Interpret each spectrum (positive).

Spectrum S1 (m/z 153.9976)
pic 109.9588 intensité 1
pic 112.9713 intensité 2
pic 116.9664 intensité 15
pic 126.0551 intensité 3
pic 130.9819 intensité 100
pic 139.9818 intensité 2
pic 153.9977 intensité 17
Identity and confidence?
Likely inorganic or metal-containing ion. Estimated probability 0.80. Retention 53 s.

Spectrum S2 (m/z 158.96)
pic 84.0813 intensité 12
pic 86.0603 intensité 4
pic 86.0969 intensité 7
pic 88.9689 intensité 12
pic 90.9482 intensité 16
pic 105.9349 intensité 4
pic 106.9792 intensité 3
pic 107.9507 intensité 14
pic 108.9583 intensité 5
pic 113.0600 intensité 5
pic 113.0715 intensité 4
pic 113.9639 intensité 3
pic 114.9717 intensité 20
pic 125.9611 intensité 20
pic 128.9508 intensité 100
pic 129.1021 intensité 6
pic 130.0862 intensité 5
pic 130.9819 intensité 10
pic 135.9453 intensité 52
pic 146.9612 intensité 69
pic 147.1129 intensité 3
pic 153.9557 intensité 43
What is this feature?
Likely inorganic or metal-containing ion. Estimated probability 0.80. Retention 54 s.

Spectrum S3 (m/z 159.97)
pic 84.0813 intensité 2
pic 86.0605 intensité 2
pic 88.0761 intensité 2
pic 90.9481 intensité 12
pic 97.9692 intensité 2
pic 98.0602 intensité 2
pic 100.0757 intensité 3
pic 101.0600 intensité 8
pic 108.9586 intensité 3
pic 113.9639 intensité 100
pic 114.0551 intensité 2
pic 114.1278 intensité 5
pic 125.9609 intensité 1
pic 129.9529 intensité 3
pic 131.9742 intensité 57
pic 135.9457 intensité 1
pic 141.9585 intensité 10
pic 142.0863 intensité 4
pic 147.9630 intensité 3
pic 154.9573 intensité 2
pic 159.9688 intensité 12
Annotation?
Likely inorganic or metal-containing ion. Estimated probability 0.80. Retention 54 s.

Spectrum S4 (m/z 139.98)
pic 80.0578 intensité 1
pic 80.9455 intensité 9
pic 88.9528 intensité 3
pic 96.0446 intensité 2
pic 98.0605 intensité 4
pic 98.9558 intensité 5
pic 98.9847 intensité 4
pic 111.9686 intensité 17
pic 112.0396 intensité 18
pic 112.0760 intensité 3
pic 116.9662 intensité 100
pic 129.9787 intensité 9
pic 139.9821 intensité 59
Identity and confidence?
Likely inorganic or metal-containing ion. Estimated probability 0.80. Retention 55 s.

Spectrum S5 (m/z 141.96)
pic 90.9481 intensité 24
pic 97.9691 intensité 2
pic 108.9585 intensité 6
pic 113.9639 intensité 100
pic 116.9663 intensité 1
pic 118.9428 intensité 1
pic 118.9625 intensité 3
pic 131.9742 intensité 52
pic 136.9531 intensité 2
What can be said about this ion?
Likely inorganic or metal-containing ion. Estimated probability 0.80. Retention 56 s.

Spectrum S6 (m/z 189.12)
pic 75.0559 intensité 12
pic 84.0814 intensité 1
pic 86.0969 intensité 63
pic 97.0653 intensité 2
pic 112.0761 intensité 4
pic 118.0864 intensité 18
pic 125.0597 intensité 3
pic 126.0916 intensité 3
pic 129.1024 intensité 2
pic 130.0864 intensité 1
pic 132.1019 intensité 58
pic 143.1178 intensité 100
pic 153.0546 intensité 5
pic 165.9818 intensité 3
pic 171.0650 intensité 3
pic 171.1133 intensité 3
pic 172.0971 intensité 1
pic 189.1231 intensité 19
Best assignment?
No confident formula. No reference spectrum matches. Retention 57 s.

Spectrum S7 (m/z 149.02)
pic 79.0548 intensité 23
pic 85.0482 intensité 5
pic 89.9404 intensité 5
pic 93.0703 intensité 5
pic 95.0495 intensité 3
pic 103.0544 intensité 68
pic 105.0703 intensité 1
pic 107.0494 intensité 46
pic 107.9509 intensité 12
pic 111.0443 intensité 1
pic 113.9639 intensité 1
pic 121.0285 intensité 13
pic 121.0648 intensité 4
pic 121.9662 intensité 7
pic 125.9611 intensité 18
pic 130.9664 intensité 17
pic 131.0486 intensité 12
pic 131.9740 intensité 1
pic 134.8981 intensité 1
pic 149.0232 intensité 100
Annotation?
Likely inorganic or metal-containing ion. A better scan would help confirm this. Estimated probability 0.78. Retention 57 s.

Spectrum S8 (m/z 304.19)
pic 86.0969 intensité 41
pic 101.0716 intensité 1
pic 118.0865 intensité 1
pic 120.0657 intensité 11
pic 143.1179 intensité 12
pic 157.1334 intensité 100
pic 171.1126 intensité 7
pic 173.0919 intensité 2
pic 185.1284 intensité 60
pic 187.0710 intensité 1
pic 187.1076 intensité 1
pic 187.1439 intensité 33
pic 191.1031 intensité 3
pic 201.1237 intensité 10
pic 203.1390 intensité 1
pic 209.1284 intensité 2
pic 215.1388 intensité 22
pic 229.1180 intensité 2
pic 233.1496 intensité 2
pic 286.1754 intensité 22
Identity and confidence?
Low-mass fragments fit 143.1179 C7H15N2O+, 120.0657 C4H10NO3+, 86.0969 C5H12N+. No confident formula. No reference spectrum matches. Retention 57 s.

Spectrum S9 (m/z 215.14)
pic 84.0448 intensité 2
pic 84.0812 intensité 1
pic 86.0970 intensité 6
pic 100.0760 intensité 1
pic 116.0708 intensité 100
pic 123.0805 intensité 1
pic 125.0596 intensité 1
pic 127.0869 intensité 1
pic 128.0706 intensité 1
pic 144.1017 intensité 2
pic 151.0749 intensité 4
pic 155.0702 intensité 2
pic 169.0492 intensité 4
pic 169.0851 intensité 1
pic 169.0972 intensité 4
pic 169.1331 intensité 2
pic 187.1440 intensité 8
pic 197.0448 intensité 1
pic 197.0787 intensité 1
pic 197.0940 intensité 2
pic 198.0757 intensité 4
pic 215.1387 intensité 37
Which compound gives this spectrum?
Low-mass fragments fit 116.0708 C5H10NO2+, 86.0970 C5H12N+. No confident formula. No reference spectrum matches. Retention 58 s.

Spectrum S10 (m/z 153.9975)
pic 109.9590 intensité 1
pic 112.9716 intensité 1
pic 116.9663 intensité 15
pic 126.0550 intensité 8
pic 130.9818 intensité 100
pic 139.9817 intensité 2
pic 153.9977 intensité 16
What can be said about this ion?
Likely inorganic or metal-containing ion. Estimated probability 0.80. Retention 59 s.

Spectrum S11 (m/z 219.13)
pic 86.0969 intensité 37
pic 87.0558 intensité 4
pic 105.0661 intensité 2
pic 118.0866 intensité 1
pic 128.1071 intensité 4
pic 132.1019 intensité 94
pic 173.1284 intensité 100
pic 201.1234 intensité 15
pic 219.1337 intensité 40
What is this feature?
No confident formula. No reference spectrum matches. Retention 59 s.

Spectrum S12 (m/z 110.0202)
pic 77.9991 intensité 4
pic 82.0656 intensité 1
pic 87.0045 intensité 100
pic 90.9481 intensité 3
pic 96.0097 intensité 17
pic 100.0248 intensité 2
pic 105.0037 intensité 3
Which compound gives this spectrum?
Likely magnesium adduct ion: MgC2H4N3O+. Estimated probability 0.92. Retention 60 s.

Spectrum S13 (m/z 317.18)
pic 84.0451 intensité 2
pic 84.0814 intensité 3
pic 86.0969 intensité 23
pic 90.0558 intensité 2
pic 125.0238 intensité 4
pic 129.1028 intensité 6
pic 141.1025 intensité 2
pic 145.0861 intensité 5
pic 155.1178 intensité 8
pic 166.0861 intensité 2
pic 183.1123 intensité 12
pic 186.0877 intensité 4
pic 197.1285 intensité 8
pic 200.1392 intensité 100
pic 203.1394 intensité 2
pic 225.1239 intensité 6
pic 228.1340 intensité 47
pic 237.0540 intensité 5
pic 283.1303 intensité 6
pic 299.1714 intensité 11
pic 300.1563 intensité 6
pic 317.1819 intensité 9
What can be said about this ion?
Low-mass fragments fit 129.1028 C6H13N2O+, 86.0969 C5H12N+. No confident formula. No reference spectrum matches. Retention 61 s.

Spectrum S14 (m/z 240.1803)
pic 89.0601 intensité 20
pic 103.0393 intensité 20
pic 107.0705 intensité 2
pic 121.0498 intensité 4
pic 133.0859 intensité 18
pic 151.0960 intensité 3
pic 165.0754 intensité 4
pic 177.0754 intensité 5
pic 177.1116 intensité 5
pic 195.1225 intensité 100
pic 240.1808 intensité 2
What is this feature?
No confident formula. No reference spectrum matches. Retention 61 s.

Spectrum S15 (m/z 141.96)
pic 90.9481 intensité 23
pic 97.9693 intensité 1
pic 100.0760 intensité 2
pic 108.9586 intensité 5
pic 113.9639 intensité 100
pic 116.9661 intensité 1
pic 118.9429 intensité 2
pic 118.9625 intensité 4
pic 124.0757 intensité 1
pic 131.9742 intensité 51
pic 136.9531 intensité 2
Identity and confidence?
Likely inorganic or metal-containing ion. Estimated probability 0.80. Retention 62 s.

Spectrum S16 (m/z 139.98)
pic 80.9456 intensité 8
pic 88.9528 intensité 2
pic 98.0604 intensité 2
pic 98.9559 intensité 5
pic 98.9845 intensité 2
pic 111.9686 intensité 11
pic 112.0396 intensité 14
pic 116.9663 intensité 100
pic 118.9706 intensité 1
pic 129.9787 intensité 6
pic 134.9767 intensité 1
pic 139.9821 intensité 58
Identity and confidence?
Likely inorganic or metal-containing ion. Estimated probability 0.80. Retention 62 s.

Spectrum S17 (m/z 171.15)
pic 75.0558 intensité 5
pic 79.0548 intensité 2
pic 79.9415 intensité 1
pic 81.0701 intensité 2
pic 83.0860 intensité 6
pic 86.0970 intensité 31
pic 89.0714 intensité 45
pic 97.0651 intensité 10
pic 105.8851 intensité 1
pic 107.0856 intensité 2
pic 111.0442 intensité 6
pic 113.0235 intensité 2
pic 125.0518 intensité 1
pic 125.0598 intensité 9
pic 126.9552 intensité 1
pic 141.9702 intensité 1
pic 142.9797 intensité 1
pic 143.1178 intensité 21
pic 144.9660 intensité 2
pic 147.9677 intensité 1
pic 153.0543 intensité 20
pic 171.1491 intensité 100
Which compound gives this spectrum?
Low-mass fragments fit 97.0651 C6H9O+, 89.0714 C3H9N2O+, 86.0970 C5H12N+, 83.0860 C6H11+, 75.0558 C2H7N2O+. No confident formula. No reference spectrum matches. Retention 62 s.

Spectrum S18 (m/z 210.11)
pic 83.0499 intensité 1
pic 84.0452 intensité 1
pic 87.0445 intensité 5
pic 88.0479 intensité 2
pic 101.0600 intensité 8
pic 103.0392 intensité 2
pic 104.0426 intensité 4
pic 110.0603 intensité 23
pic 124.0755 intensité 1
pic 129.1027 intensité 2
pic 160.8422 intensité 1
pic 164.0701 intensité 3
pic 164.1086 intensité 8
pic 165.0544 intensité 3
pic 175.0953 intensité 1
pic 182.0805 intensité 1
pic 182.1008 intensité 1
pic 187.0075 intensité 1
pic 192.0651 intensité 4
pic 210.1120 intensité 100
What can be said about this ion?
Low-mass fragments fit 103.0392 C4H7O3+, 101.0600 C5H9O2+, 87.0445 C4H7O2+. No confident formula. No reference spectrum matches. Retention 62 s.

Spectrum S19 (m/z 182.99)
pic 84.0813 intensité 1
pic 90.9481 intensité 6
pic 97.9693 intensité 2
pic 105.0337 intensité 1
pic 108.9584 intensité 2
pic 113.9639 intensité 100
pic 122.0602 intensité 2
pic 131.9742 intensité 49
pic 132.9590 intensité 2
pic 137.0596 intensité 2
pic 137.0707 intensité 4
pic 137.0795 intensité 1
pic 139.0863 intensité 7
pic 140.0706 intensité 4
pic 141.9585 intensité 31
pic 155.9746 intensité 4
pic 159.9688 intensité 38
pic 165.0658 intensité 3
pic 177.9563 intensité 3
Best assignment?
Likely inorganic or metal-containing ion. Estimated probability 0.80. Retention 63 s.

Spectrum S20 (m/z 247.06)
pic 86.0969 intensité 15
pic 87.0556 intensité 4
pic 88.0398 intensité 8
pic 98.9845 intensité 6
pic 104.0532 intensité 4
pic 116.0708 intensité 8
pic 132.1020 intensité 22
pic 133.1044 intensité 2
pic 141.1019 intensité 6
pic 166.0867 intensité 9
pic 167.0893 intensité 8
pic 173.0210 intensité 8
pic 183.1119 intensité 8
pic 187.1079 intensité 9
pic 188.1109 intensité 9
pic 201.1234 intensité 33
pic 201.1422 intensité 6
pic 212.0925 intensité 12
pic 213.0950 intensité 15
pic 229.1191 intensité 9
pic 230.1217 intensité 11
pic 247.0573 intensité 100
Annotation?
Low-mass fragments fit 116.0708 C5H10NO2+, 88.0398 C3H6NO2+, 87.0556 C3H7N2O+, 86.0969 C5H12N+. No confident formula. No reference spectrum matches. Retention 63 s.

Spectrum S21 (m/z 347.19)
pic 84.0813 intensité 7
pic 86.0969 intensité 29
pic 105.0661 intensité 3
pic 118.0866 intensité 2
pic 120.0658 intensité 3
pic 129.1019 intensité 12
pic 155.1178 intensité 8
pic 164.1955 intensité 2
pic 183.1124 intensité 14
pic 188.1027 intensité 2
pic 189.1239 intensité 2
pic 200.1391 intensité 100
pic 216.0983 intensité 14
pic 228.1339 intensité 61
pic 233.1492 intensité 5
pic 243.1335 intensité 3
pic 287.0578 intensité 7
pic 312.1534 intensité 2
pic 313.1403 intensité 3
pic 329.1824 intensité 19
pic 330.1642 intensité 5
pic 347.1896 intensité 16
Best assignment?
Low-mass fragments fit 86.0969 C5H12N+, 84.0813 C5H10N+. No confident formula. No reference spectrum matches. Retention 63 s.

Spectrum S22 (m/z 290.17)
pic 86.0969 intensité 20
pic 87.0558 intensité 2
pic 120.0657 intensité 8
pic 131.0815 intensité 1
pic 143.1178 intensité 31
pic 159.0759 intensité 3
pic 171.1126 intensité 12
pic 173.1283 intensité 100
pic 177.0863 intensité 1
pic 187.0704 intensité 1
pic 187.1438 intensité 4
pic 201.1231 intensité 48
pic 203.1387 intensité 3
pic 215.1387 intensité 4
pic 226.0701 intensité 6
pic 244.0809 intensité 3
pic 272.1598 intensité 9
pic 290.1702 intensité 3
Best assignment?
Low-mass fragments fit 143.1178 C7H15N2O+, 120.0657 C4H10NO3+, 86.0969 C5H12N+. No confident formula. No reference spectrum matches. Retention 64 s.

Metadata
Source: Homo sapiens
Mass spectrometer: Q Exactive
Material: feces
Method: Q Exactive
Title: AMG SeedGrant
MassIVE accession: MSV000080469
